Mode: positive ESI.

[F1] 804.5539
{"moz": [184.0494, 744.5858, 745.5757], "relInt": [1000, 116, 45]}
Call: Tentative composition C46H79NO8P+. This scan alone may not settle the call. Estimated probability 0.72. RT = 988 s

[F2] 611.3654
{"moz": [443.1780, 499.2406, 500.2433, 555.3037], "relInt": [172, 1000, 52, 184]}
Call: Tentative composition C40H52O3P+. Class: Benzene and substituted derivatives. Estimated probability 0.66. RT = 990 s.
Candidates for C40H51O3P [M+H]+, with the chance of each: 0.10 CC(C)(C)c1ccc(OP(Oc2ccc(-c3ccccc3)cc2)Oc2ccc(C(C)(C)C)cc2C(C)(C)C)c(C(C)(C)C)c1 (in silico); 0.90 not listed
Assigned peaks: 443.1780 C28H28O3P+; 499.2406 C32H36O3P+; 555.3037 C36H44O3P+

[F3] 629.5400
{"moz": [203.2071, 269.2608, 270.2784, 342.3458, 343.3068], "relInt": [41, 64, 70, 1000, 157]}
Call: Tentative composition C41H71O4+. The selected precursor is its M+2 isotope peak. RT = 1018 s

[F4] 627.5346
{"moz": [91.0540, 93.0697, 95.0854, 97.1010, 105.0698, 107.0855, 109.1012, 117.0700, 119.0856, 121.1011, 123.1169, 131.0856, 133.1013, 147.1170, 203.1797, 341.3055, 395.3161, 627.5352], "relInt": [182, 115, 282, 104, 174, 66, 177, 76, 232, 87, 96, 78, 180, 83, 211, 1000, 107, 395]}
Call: Tentative composition C41H71O4+. RT = 1022 s.
Assigned peaks: 91.0540 C7H7+; 93.0697 C7H9+; 95.0854 C7H11+; 97.1010 C7H13+; 105.0698 C8H9+; 107.0855 C8H11+; 109.1012 C8H13+; 117.0700 C9H9+; 119.0856 C9H11+; 121.1011 C9H13+; 123.1169 C9H15+; 131.0856 C10H11+; 133.1013 C10H13+; 147.1170 C11H15+; 203.1797 C15H23+; 341.3055 C21H41O3+; 395.3161 C24H43O4+; 627.5352 C41H71O4+ precursor

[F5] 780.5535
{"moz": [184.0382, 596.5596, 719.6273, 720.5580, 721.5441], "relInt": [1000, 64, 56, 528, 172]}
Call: The ion is C44H79NO8P+. This scan alone may not settle the call. RT = 1031 s

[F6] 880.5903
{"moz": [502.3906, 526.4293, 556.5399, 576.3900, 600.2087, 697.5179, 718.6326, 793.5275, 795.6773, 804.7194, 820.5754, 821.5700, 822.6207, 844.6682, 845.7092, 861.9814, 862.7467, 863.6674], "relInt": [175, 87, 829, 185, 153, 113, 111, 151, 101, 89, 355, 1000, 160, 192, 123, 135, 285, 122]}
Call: Tentative composition C45H87NO13P+. This scan alone may not settle the call. RT = 1034 s

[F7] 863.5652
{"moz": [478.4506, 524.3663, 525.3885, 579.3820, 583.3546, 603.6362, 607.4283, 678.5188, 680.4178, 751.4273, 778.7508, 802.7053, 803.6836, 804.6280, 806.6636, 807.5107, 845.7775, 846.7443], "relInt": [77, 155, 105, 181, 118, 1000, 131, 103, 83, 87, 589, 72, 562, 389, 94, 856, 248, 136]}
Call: Tentative composition C45H84O13P+. This scan alone may not settle the call. Much of the strong signal is not assigned to this ion. RT = 1037 s

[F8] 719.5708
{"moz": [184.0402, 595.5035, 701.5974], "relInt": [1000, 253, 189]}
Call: Ion C39H80N2O7P+, likely [M+H]+ of C39H79N2O7P; structure open. This scan alone may not settle the call. Estimated probability 0.73. RT = 1051 s.
Assigned peaks: 184.0402 C11H6NO2+

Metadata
Species: Homo sapiens
Instrument: LTQ Velos ETD
This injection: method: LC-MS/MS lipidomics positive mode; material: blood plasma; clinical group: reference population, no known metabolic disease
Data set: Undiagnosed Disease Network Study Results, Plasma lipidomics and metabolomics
